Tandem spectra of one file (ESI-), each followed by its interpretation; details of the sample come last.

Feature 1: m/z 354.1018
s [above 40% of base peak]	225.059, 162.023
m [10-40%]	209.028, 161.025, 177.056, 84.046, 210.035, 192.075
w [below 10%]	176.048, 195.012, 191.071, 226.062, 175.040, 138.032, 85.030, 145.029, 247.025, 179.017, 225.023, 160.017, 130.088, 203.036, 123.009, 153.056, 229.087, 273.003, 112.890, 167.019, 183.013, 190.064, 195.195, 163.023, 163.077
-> Mass differences fit C5H7NO3 to 225.059. Formula candidates: C16H20NO6S-, score 0.71. Top candidate: [M-H]- of C16H21NO6S. Under C16H20NO6S-: main product ions: 247.025 C12H7O6-, 225.059 C11H13O3S-, 209.028 C10H9O3S-, 195.012 C9H7O3S-, 191.071 C11H11O3-, 177.056 C10H9O3-, 175.040 C10H7O3-, 162.023 C5H8NO3S-, 161.025 C9H5O3-, 145.029 C9H5O2-, 85.030 C4H5O2-, 84.046 C4H6NO-. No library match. Collision energy 27.5.

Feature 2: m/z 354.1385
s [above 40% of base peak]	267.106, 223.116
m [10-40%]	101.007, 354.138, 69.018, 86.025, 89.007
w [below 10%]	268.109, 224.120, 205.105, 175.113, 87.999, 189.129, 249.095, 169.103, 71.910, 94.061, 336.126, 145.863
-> Formula candidates: C17H24NO5S-, score 0.69. Top candidate: [M-H]- of C17H25NO5S. Under C17H24NO5S-: fragment formulas: 267.106 C14H19O3S-, 223.116 C13H19OS-, 101.007 C4H5OS-, 89.007 C3H5OS-, 86.025 C3H4NO2-. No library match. Collision energy 27.5.

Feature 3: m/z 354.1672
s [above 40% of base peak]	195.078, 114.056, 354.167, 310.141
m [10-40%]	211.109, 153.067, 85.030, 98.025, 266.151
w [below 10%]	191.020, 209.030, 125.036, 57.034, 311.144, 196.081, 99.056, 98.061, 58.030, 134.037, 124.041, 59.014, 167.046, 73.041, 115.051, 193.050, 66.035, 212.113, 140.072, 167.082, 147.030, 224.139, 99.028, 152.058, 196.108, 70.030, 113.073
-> C16H24N3O6-; most likely C16H25N3O6 as [M-H]-. No structure assigned. (p = 0.86). Collision energy 27.5.
Peak formulas, by exact mass: 57.034 C3H5O- | 85.030 C4H5O2- | 98.025 C4H4NO2- | 114.056 C5H8NO2- | 125.036 C5H5N2O2- | 153.067 C7H9N2O2- | 195.078 C9H11N2O3- loss of C7H13NO3 | 211.109 C10H15N2O3- loss of C6H9NO3 | 266.151 C13H20N3O3- loss of C3H4O3 | 310.141 C14H20N3O5- loss of C2H4O | 354.167 precursor

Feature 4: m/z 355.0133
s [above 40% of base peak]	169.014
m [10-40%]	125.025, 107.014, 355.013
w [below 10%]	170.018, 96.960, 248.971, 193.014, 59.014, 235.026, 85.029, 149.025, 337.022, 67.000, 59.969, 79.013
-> Formula candidates: C14H11O9S-, score 0.73. Top candidate: [M-H]- of C14H12O9S. Under C14H11O9S-: fragment formulas: 169.014 C7H5O5-, 125.025 C6H5O3-. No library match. Collision energy 27.5.

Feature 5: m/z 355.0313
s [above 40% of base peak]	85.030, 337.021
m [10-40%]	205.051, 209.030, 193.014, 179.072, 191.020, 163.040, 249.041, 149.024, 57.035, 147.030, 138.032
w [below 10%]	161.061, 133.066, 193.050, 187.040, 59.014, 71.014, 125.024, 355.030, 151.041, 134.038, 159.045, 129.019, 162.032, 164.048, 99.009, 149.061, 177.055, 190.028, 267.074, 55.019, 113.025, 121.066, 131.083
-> [M-H]- of C14H12O11, probably Chebulic acid, O=C(O)CC(C(=O)O)C1c2c(cc(O)c(O)c2O)C(=O)OC1C(=O)O. (p = 0.76). Collision energy 27.5.
Candidates for C14H12O11 [M-H]-, with the chance of each: Chebulic acid, O=C(O)CC(C(=O)O)C1c2c(cc(O)c(O)c2O)C(=O)OC1C(=O)O: 76% | O=COC1OC(=O)c2cc(O)c(O)c(O)c2C1C(CC(=O)O)C(=O)O: 9% | O=COC(CC(=O)O)C1c2c(cc(O)c(O)c2O)C(=O)OC1C(=O)O: 4% | other: 11%
Peak formulas, by exact mass: 57.035 C3H5O- | 59.014 C2H3O2- acetate or sugar cross-ring ion | 71.014 C3H3O2- | 85.030 C4H5O2- | 99.009 C4H3O3- | 125.024 C6H5O3- | 129.019 C5H5O4- | 138.032 C7H6O3-• | 149.024 C8H5O3- | 151.041 C8H7O3- | 159.045 C10H7O2- loss of C4H4O9 | 161.061 C10H9O2- loss of C4H2O9 | 163.040 C9H7O3- loss of C5H4O8 | 187.040 C11H7O3- loss of C3H4O8 | 191.020 C6H7O7- loss of C8H4O4 | 193.014 C9H5O5- loss of C5H6O6 | 193.050 C10H9O4- loss of C4H2O7 | 205.051 C11H9O4- loss of C3H2O7 | 249.041 C12H9O6- loss of C2H2O5 | 337.021 C14H9O10- loss of H2O | 355.030 precursor

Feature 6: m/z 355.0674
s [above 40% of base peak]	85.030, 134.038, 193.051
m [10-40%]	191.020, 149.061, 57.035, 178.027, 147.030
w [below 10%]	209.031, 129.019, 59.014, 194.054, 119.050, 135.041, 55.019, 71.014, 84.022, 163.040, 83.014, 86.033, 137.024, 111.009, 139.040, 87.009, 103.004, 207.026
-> Likely Coumaroyl + C6H9O8, O=C(C=Cc1ccc(O)cc1)OC(C(=O)O)C(O)C(O)C(O)C(=O)O or a close isomer (C15H16O10, [M-H]-). (p = 0.76). Collision energy 27.5.
Candidates for C15H16O10 [M-H]-, with the chance of each: Coumaroyl + C6H9O8, O=C(C=Cc1ccc(O)cc1)OC(C(=O)O)C(O)C(O)C(O)C(=O)O: 14% | other: 86%
Peak formulas, by exact mass: 57.035 C3H5O- | 59.014 C2H3O2- | 85.030 C4H5O2- | 129.019 C5H5O4- | 134.038 C8H6O2-• | 147.030 C5H7O5- | 149.061 C9H9O2- | 178.027 C9H6O4-• | 191.020 C6H7O7- loss of C9H8O3 | 193.051 C10H9O4- loss of C5H6O6 | 209.031 C6H9O8- loss of C9H6O2

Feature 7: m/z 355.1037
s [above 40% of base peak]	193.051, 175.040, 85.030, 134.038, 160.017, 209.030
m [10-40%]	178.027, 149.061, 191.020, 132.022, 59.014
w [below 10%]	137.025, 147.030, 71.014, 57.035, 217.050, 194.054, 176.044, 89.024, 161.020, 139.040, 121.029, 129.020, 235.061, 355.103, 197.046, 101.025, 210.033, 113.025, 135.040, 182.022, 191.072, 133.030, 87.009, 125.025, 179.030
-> Likely Feruloyl Hexoside, COc1cc(C=CC(=O)OC2OC(CO)C(O)C(O)C2O)ccc1O or a close isomer (C16H20O9, [M-H]-). Class: Cinnamic acids and derivatives. (p = 0.85). Collision energy 27.5.
Candidates for C16H20O9 [M-H]-, with the chance of each: Feruloyl Hexoside, COc1cc(C=CC(=O)OC2OC(CO)C(O)C(O)C2O)ccc1O: 37% | other: 63%
Peak formulas, by exact mass: 57.035 C3H5O- | 59.014 C2H3O2- | 71.014 C3H3O2- | 85.030 C4H5O2- | 89.024 C3H5O3- | 121.029 C7H5O2- | 134.038 C8H6O2-• | 137.025 C7H5O3- | 139.040 C7H7O3- | 147.030 C5H7O5- | 149.061 C9H9O2- | 175.040 C10H7O3- loss of C6H12O6 | 178.027 C9H6O4-• | 191.020 C6H7O7- loss of C10H12O2 | 193.051 C10H9O4- loss of C6H10O5 | 209.030 C6H9O8- loss of C10H10O | 217.050 C12H9O4- loss of C4H10O5 | 355.103 precursor

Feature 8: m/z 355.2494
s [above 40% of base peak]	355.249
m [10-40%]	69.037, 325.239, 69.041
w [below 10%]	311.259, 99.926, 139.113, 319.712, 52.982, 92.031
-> Best ion formula, uncertain: C20H35O5-. Collision energy 27.5.

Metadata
Source given for the study: Persicaria chinensis
MS platform: Q Exactive
Title: Reference metabolome of Persicaria chinensis, several tissues, redundant spectra removed
